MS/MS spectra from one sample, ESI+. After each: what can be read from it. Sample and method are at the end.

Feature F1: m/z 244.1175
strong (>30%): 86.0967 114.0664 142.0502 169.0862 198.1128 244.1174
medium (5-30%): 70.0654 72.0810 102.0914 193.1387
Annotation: C11H18NO5+; most likely C11H17NO5 as [M+H]+. No structure assigned. Likely class: Carboxylic acids and derivatives. It comes off at 60 s.
Annotated peaks: m/z 244.1174 C11H18NO5+ (precursor) | m/z 198.1128 C10H16NO3+ | m/z 169.0862 C9H13O3+ | m/z 142.0502 C6H8NO3+ | m/z 102.0914 C5H12NO+ | m/z 86.0967 C5H12N+ | m/z 72.0810 C4H10N+ | m/z 70.0654 C4H8N+

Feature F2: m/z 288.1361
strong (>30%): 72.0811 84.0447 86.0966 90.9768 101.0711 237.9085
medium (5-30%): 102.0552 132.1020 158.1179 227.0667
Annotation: By mass alone: 158.1179 C8H16NO2+, 132.1020 C6H14NO2+, 102.0552 C4H8NO2+, 101.0711 C4H9N2O+, 86.0966 C5H12N+, 84.0447 C4H6NO+, 72.0811 C4H10N+. Commonly read as 86.0966 (leucine or isoleucine immonium), 84.0447 (glutamate or glutamine fragment), though other structures fit. It comes off at 90 s.

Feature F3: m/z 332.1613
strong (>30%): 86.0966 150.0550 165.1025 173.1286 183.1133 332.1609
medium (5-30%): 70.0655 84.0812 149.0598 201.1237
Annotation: Candidate ion formulas, none certain: C17H22N3O4+, score 0.65. The first would be C17H21N3O4 as [M+H]+. If C17H22N3O4+: main product ions: 201.1237 C9H17N2O3+, 183.1133 C9H15N2O2+, 173.1286 C8H17N2O2+, 165.1025 C9H13N2O+, 150.0550 C8H8NO2+, 149.0598 C9H9O2+, 86.0966 C5H12N+, 84.0812 C5H10N+, 70.0655 C4H8N+. It comes off at 158 s.

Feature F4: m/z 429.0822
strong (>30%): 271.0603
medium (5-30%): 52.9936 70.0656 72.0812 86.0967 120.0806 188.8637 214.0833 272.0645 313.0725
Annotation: Candidate ion formulas, none certain: C18H19N2NaO7P+, score 0.11. By mass alone: 120.0806 C8H10N+, 86.0967 C5H12N+, 72.0812 C4H10N+, 70.0656 C4H8N+. Commonly read as 86.0967 (leucine or isoleucine immonium), though other structures fit. It comes off at 204 s.

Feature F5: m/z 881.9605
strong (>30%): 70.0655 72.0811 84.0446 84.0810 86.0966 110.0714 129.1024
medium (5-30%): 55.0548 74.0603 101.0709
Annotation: By mass alone: 129.1024 C6H13N2O+, 110.0714 C5H8N3+, 101.0709 C4H9N2O+, 86.0966 C5H12N+, 84.0810 C5H10N+, 84.0446 C4H6NO+, 74.0603 C3H8NO+, 72.0811 C4H10N+, 70.0655 C4H8N+, 55.0548 C4H7+. Commonly read as 110.0714 (histidine immonium), 86.0966 (leucine or isoleucine immonium), 84.0810 (lysine or pipecolate immonium), though other structures fit. It comes off at 207 s.

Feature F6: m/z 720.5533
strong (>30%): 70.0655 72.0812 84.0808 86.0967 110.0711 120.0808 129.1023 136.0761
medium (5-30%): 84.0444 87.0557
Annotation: By mass alone: 136.0761 C8H10NO+, 129.1023 C6H13N2O+, 120.0808 C8H10N+, 110.0711 C5H8N3+, 87.0557 C3H7N2O+, 86.0967 C5H12N+, 84.0808 C5H10N+, 84.0444 C4H6NO+, 72.0812 C4H10N+, 70.0655 C4H8N+. Commonly read as 136.0761 (tyrosine immonium), 120.0808 (phenylalanine immonium), 110.0711 (histidine immonium), though other structures fit. It comes off at 229 s.

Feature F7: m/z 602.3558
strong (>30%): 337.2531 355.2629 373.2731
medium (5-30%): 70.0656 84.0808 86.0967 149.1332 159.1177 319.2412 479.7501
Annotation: Composition C30H52NO11+; not identified further. It comes off at 242 s.

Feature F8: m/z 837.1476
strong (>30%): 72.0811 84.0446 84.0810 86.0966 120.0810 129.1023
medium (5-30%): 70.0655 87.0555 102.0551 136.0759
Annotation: By mass alone: 136.0759 C8H10NO+, 129.1023 C6H13N2O+, 120.0810 C8H10N+, 102.0551 C4H8NO2+, 87.0555 C3H7N2O+, 86.0966 C5H12N+, 84.0810 C5H10N+, 84.0446 C4H6NO+, 72.0811 C4H10N+, 70.0655 C4H8N+. Commonly read as 136.0759 (tyrosine immonium), 120.0810 (phenylalanine immonium), 86.0966 (leucine or isoleucine immonium), though other structures fit. It comes off at 246 s.
